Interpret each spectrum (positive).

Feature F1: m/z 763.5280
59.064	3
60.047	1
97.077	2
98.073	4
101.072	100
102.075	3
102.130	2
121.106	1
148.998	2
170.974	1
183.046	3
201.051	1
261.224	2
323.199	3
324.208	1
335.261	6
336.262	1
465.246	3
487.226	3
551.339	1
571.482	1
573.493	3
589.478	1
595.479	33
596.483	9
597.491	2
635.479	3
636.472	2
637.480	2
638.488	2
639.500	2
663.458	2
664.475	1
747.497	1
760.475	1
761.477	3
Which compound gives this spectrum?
Best ion formula, uncertain: C42H77NaO8P+. Another ion of the same compound would help confirm this. RT = 11.9 min

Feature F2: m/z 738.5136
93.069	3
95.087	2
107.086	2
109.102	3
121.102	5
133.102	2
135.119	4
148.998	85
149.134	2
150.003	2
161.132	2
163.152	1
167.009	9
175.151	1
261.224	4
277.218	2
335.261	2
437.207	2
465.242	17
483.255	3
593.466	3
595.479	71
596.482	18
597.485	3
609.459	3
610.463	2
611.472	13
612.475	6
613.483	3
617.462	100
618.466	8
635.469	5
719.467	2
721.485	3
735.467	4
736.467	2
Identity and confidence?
Best ion formula, uncertain: C41H73NO8P+. RT = 12.0 min

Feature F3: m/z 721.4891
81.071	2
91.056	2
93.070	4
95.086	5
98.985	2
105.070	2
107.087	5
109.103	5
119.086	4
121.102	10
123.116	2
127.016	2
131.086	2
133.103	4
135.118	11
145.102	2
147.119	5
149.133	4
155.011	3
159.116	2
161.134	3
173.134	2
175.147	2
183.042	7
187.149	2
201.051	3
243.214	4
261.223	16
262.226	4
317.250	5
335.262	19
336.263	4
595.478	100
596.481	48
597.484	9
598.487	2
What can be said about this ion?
Low-mass fragments fit 135.118 C10H15+, 121.102 C9H13+. RT = 12.3 min

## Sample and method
Source given for the study: food metagenome
Acquired on: maXis
Food type: Broccoli_raw
Setting: food
Material: Garden Broccoli from heirloom seeds
Extract: ethanol
Method: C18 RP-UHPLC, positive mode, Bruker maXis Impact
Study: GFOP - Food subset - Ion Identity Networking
